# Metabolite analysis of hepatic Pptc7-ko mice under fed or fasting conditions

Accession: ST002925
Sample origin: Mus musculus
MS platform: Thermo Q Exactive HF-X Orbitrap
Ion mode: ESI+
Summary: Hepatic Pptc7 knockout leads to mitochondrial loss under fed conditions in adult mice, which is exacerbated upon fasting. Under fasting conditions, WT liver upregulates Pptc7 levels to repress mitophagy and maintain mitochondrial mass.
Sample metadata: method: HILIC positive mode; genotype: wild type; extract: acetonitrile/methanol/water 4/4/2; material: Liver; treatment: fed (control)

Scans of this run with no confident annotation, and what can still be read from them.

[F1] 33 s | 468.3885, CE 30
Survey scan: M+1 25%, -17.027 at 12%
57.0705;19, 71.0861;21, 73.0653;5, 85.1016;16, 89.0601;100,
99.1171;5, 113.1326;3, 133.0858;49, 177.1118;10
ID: Tentatively Hexaethylene glycol monododecyl ether, CCCCCCCCCCCCOCCOCCOCCOCCOCCOCCO or a related isomer (C24H50O7, [M+NH4]+). Class: Organooxygen compounds. (p = 0.57).
Ranked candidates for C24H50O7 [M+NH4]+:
Hexaethylene glycol monododecyl ether, CCCCCCCCCCCCOCCOCCOCCOCCOCCOCCO 0.57
other 0.43
Peak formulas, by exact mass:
57.0705 C4H9+
71.0861 C5H11+
73.0653 C4H9O+
85.1016 C6H13+
99.1171 C7H15+

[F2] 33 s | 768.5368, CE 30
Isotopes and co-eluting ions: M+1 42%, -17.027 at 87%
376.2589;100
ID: Likely CC(C)(C)C(=O)Nc1cc(NC(=O)C(C)(C)C)cc(NC(=O)C(C)(C)C)c1 (C21H33N3O3, [2M+NH4]+). Another ion of the same compound would help confirm this. (p = 0.72).
Peak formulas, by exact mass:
376.2589 C21H34N3O3+

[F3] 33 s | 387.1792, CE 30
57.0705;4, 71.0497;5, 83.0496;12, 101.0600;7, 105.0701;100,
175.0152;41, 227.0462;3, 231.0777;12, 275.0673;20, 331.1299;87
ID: Ion C22H27O6+, likely [M+H]+ of C22H26O6; structure open. The spectrum may be mixed.

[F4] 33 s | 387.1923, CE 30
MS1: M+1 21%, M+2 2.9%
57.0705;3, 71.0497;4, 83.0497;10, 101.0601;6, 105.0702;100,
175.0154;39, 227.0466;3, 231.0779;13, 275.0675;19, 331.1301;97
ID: Neutral losses: C4H8 to 331.1301. Ranked ion formulas (unconfirmed): C19H32O6P+ (score 0.79, explains 84%); C24H28NaO3+ (score 0.10, explains 84%). Top candidate: [M+H]+ of C19H31O6P. If C19H32O6P+: peaks explained: 331.1301 C15H24O6P+, 275.0675 C11H16O6P+, 231.0779 C10H16O4P+, 175.0154 C6H8O4P+, 105.0702 C8H9+, 101.0601 C5H9O2+, 83.0497 C5H7O+.

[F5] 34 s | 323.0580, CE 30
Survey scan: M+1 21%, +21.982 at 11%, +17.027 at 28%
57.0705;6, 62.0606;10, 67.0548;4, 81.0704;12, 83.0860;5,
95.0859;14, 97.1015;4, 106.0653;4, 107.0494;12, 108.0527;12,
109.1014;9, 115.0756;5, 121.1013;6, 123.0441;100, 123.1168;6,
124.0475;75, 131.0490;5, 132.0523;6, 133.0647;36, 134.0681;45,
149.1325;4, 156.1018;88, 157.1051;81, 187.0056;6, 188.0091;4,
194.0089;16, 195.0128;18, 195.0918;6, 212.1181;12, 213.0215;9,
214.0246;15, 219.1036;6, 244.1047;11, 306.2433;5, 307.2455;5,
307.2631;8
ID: Ion C15H15O6S+, likely [M+H]+ of C15H14O6S; structure open. Some main peaks are unassigned, so the spectrum may be mixed.

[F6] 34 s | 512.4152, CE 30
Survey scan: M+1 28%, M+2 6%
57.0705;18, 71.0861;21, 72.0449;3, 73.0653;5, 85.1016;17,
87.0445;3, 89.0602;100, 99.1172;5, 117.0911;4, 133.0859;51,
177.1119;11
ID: Tentatively Dodecylheptaglycol, CCCCCCCCCCCCOCCOCCOCCOCCOCCOCCOCCO or a related isomer (C26H54O8, [M+NH4]+). Class: Organooxygen compounds. (p = 0.53).
Ranked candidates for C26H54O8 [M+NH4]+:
Dodecylheptaglycol, CCCCCCCCCCCCOCCOCCOCCOCCOCCOCCOCCO 0.53
other 0.47
Peak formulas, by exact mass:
57.0705 C4H9+
71.0861 C5H11+
73.0653 C4H9O+
85.1016 C6H13+
89.0602 C4H9O2+
99.1172 C7H15+
117.0911 C6H13O2+
133.0859 C6H13O3+
177.1119 C8H17O4+

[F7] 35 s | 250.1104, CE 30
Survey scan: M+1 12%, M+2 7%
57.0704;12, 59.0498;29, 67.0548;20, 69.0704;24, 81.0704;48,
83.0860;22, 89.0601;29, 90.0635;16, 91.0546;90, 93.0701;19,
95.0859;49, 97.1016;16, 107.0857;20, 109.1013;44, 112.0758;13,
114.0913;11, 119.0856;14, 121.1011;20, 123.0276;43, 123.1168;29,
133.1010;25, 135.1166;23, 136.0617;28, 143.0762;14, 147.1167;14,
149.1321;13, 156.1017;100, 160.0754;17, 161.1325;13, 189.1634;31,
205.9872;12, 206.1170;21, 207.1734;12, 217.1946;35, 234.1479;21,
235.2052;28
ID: Ranked ion formulas (unconfirmed): C10H20NO4S+ (score 0.70, explains 59%). Top candidate: [M+H]+ of C10H19NO4S. If C10H20NO4S+: fragment formulas: 160.0754 C10H10NO+, 156.1017 C8H14NO2+, 135.1166 C10H15+, 133.1010 C10H13+, 123.1168 C9H15+, 121.1011 C9H13+, 119.0856 C9H11+, 114.0913 C6H12NO+, 112.0758 C6H10NO+, 109.1013 C8H13+, 107.0857 C8H11+, 97.1016 C7H13+, 95.0859 C7H11+, 93.0701 C7H9+, 91.0546 C7H7+, 89.0601 C4H9O2+, 83.0860 C6H11+, 81.0704 C6H9+, 69.0704 C5H9+, 67.0548 C5H7+, 59.0498 C3H7O+, 57.0704 C4H9+.

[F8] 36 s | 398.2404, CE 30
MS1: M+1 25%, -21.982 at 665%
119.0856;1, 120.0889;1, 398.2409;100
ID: Likely CC(C)(C)C(=O)Nc1cc(NC(=O)C(C)(C)C)cc(NC(=O)C(C)(C)C)c1 (C21H33N3O3, [M+Na]+). Another ion of the same compound would help confirm this. (p = 0.72).
Peak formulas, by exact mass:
119.0856 C9H11+
398.2409 C21H33N3NaO3+ (precursor)

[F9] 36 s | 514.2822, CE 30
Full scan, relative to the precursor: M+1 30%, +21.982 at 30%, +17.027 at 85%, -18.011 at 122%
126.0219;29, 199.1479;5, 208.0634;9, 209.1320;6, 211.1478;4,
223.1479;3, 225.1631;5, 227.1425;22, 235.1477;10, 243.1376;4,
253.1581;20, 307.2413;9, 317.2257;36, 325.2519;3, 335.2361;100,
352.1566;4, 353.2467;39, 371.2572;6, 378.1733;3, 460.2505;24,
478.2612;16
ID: [M+H]+ of C26H43NO7S; best candidate, uncertain: 7-oxo-taurodeoxycholate, CC(CCC(=O)NCCS(=O)(=O)O)C1CCC2C3C(=O)CC4CC(O)CCC4(C)C3CC(O)C12C. Class: Steroids and steroid derivatives. (p = 0.53).
Ranked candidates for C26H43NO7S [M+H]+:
7-oxo-taurodeoxycholate, CC(CCC(=O)NCCS(=O)(=O)O)C1CCC2C3C(=O)CC4CC(O)CCC4(C)C3CC(O)C12C 0.53
other 0.47
Peak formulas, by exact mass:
126.0219 C2H8NO3S+
199.1479 C15H19+
208.0634 C7H14NO4S+
209.1320 C16H17+
225.1631 C17H21+
227.1425 C16H19O+
235.1477 C18H19+
253.1581 C18H21O+
307.2413 C23H31+
317.2257 C24H29+
335.2361 C24H31O+
353.2467 C24H33O2+
371.2572 C24H35O3+
460.2505 C26H38NO4S+ loss of 3 H2O
478.2612 C26H40NO5S+ loss of 2 H2O

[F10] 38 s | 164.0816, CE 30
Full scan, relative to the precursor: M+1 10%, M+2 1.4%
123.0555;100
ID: Ion formula C8H10N3O+; adduct and structure open. This scan alone may not settle the call. (p = 0.96).
Peak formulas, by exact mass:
123.0555 C6H7N2O+ loss of C2H3N

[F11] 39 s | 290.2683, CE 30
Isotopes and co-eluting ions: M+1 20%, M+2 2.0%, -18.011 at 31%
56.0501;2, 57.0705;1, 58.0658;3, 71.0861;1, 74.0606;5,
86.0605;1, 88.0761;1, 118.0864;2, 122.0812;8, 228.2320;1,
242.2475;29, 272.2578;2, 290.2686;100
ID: Tentatively N,N-bis(2-hydroxyethyl)dodecan-1-amine oxide, CCCCCCCCCCCC[N+]([O-])(CCO)CCO or a related isomer (C16H35NO3, [M+H]+). Class: Organonitrogen compounds. (p = 0.51).
Ranked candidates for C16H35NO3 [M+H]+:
N,N-bis(2-hydroxyethyl)dodecan-1-amine oxide, CCCCCCCCCCCC[N+]([O-])(CCO)CCO 0.31
other 0.69
Peak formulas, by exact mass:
56.0501 C3H6N+
57.0705 C4H9+
58.0658 C3H8N+
74.0606 C3H8NO+
88.0761 C4H10NO+
118.0864 C5H12NO2+
122.0812 C4H12NO3+
228.2320 C14H30NO+ loss of C2H6O2
242.2475 C15H32NO+ loss of CH4O2
272.2578 C16H34NO2+ loss of H2O
290.2686 C16H36NO3+ (precursor)

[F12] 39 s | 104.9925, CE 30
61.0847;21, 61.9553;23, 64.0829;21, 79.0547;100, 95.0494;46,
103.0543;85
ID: No annotation. The spectrum may be mixed.

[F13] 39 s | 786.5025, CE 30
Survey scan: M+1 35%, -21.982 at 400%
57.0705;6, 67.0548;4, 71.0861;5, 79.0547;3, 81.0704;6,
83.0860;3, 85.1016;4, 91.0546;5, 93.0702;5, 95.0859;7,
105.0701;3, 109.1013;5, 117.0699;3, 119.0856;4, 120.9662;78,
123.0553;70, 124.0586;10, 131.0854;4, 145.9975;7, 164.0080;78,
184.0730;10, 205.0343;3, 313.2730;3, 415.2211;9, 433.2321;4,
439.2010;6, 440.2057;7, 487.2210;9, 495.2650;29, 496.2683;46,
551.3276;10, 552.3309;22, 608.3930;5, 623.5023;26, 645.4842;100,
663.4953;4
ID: Ion formula probably C43H74NNaO8P+.

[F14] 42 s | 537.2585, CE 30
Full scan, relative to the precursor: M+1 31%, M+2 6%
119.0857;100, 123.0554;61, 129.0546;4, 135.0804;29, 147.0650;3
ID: Ranked ion formulas (unconfirmed): C30H37N2O7+ (score 0.83, explains 87%). If C30H37N2O7+: fragment formulas: 135.0804 C9H11O+, 129.0546 C6H9O3+, 123.0554 C6H7N2O+, 119.0857 C9H11+.

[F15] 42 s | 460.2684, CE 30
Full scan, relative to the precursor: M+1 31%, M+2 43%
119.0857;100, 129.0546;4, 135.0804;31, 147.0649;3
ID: Ranked ion formulas (unconfirmed): C26H38NO6+ (score 0.86, explains 91%). If C26H38NO6+: assigned ions: 135.0804 C9H11O+, 129.0546 C6H9O3+, 119.0857 C9H11+. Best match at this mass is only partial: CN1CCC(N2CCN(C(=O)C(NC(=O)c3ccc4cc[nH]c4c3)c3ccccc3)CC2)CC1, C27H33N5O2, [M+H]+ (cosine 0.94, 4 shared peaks).

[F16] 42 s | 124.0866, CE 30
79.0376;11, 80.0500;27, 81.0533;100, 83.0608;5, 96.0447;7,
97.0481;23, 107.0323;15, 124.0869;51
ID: Ion C6H10N3+, likely [M+H]+ of C6H9N3; structure open. The spectrum may be mixed.
